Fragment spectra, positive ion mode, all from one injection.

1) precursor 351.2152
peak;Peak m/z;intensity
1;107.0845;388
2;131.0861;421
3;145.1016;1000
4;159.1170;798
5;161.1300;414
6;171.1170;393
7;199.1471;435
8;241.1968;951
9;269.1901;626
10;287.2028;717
Likely formula C20H30O5 ([M+H]+, ion C20H31O5+). RT = 3.8 min

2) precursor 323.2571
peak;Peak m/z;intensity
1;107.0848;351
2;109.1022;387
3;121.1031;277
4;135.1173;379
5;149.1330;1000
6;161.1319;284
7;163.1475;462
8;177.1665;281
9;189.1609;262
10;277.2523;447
The ion is C20H35O3+. RT = 4.4 min

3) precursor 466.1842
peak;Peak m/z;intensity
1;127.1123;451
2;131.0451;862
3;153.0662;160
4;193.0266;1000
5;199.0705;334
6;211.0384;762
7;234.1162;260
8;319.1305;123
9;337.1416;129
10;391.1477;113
Losses from the precursor: C5H7NO3 to 337.1416. RT = 3.1 min

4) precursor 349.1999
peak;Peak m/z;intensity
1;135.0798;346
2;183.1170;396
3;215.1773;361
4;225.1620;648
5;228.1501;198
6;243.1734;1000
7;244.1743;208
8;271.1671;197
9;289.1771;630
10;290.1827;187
Likely formula C20H28O5 ([M+H]+, ion C20H29O5+). RT = 3.9 min

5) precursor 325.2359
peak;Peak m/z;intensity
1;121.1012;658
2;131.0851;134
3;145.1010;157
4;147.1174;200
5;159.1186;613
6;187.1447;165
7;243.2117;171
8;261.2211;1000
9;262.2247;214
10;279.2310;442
Losses from the precursor: CH2O2 to 279.2310. Low-mass fragments fit 121.1012 C9H13+. RT = 4.7 min

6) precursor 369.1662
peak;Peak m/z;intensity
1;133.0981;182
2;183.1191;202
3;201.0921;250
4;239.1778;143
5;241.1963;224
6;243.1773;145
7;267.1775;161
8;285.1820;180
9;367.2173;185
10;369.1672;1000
Ion formula probably C20H26NaO5+. RT = 4.0 min

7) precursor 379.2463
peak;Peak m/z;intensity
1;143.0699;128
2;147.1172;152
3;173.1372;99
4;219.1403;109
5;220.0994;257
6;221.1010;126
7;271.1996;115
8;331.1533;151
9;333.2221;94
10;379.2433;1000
Low-mass fragments fit 147.1172 C11H15+, 143.0699 C7H11O3+. RT = 4.2 min

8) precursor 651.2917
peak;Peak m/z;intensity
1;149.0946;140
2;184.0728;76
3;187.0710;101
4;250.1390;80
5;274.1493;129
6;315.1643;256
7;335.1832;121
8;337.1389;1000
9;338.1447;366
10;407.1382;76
Tentatively CC(=O)c1ccc2c(c1)C(=O)CC1C(C)(C(=O)O)CCCC21C (C19H22O4, [2M+Na]+). Class: Prenol lipids. Another ion of the same compound would help confirm this. Confidence 0.55. RT = 4.7 min.
Peak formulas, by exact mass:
  337.1389: C19H22NaO4+
  149.0946: C10H13O+

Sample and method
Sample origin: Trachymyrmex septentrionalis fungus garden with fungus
Acquired on: maXis
Study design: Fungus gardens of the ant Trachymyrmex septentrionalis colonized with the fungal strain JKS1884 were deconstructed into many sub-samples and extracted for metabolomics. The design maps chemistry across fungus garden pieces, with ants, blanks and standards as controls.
Sample: extract: dichloromethane-methanol 2:1; method: C18 reverse phase, ESI positive, maXis Q-TOF; strain: JKS1884; material: fungus garden
Project: 3D Trachymyrmex septentrionalis fungus garden colonized with JKS1884 - deconstruction
Accession: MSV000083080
